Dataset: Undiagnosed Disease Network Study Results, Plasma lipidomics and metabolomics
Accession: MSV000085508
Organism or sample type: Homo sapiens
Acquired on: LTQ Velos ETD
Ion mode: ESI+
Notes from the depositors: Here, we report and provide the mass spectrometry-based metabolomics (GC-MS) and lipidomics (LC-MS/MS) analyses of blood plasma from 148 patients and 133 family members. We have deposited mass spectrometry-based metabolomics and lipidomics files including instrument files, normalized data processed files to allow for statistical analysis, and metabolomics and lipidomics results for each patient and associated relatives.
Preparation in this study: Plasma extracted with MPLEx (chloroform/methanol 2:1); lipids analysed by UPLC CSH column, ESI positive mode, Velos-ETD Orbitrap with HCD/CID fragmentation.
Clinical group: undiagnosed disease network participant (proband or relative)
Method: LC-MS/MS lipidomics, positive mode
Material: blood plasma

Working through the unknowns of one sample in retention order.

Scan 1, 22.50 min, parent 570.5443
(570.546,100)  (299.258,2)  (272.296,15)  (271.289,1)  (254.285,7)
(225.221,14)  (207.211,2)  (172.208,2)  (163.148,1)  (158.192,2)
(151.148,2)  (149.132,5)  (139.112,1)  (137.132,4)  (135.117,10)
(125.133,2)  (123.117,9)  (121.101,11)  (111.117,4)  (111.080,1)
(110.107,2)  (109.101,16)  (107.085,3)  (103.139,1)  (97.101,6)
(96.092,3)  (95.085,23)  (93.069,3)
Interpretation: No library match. Formula: undetermined. Small ions: 163.148 C12H19+, 151.148 C11H19+, 149.132 C11H17+, 139.112 C9H15O+, 137.132 C10H17+, 135.117 C10H15+, 125.133 C9H17+, 123.117 C9H15+, 121.101 C9H13+, 111.117 C8H15+, 111.080 C7H11O+, 109.101 C8H13+, 107.085 C8H11+, 97.101 C7H13+, 95.085 C7H11+, 93.069 C7H9+.

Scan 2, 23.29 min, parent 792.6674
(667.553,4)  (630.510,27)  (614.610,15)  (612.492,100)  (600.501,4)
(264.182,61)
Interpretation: Ion formula C48H90NO7+; adduct and structure open. This scan alone may not settle the call.

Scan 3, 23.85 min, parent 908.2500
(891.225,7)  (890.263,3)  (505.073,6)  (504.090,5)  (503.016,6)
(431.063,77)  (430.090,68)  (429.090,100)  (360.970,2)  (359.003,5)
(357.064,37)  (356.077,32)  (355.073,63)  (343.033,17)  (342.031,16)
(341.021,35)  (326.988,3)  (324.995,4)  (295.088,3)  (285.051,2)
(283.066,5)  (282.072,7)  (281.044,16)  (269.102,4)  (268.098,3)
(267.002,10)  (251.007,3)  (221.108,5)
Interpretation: Likely siloxane background ion. This scan alone may not settle the call.

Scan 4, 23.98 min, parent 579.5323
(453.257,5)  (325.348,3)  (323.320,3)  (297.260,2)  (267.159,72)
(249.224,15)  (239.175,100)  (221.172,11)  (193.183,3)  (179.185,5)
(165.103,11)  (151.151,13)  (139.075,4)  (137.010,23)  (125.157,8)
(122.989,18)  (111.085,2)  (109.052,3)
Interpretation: Ion formula C37H71O4+; adduct and structure open. This scan alone may not settle the call.

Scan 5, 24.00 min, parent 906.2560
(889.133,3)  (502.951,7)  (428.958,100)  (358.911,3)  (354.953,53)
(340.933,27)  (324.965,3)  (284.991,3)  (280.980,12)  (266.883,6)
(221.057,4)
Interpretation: Likely siloxane background ion. This scan alone may not settle the call.

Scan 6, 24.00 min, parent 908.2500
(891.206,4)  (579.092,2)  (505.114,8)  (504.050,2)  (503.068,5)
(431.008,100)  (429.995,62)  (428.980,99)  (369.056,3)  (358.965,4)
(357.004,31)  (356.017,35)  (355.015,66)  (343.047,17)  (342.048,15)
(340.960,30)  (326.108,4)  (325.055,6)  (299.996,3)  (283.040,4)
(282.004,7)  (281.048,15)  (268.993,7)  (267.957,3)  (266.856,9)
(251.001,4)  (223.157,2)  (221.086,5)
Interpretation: Likely siloxane background ion. This scan alone may not settle the call.

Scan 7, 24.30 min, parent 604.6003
(586.566,100)(C40H74O2+•)  (574.591,15)(C39H76NO+ loss of CH2O)  (340.363,5)  (282.292,7)  (265.068,2)
(264.276,91)  (252.259,2)  (250.266,3)  (236.248,19)
Interpretation: A weak lead: Cer 40:1;O2, C40H79NO3, [M+H-H2O]+.

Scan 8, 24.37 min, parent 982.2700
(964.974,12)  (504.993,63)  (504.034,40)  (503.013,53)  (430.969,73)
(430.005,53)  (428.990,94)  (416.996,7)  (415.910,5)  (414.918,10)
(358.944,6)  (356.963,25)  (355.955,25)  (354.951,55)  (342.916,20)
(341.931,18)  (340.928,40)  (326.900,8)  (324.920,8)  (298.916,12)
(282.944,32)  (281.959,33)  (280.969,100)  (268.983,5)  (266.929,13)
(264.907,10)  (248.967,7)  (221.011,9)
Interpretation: Likely siloxane background ion. This scan alone may not settle the call.

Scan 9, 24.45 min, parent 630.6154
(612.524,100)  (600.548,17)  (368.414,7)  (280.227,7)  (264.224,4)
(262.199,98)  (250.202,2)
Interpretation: Ion formula probably C42H80NO2+. This scan alone may not settle the call. Some main peaks are unassigned, so the spectrum may be mixed.

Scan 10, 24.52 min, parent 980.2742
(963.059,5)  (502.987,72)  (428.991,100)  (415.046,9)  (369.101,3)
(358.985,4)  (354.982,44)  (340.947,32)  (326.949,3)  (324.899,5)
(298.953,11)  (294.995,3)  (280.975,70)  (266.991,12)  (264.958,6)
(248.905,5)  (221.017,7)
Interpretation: Likely siloxane background ion. This scan alone may not settle the call.

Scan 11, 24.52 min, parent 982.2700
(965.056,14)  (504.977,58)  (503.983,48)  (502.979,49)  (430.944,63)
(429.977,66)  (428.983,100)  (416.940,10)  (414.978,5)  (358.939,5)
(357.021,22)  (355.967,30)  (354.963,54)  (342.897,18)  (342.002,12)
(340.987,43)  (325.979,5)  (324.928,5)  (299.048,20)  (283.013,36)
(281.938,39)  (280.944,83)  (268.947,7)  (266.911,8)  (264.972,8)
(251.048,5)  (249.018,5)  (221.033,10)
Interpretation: Likely siloxane background ion. This scan alone may not settle the call.

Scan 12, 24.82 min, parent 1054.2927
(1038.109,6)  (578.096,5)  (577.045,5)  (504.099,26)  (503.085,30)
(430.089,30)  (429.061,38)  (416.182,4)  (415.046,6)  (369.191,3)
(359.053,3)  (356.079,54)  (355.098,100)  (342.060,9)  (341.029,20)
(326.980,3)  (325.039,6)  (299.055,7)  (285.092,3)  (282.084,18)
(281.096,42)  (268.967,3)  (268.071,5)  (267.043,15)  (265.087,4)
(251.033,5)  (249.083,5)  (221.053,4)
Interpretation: Likely siloxane background ion. This scan alone may not settle the call.

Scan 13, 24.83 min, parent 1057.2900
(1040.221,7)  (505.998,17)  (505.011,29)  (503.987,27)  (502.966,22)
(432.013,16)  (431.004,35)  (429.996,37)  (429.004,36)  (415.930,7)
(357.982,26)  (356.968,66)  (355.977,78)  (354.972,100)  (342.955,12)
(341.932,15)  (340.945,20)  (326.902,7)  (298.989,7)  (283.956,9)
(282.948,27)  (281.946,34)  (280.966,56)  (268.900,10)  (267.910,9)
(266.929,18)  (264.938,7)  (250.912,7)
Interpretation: Likely siloxane background ion. This scan alone may not settle the call.

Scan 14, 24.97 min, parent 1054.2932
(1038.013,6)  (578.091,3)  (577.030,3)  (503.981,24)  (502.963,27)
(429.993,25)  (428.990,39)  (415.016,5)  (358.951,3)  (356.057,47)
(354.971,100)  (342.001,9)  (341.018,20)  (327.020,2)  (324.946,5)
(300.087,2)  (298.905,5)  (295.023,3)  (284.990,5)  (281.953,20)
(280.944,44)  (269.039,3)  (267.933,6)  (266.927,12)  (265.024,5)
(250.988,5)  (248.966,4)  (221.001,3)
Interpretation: Likely siloxane background ion. This scan alone may not settle the call.

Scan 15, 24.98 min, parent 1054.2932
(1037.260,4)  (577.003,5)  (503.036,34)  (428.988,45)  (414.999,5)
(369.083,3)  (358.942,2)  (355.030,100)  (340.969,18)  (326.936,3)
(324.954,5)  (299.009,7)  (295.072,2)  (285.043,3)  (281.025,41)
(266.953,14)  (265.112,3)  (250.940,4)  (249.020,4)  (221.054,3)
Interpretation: Likely siloxane background ion. This scan alone may not settle the call.
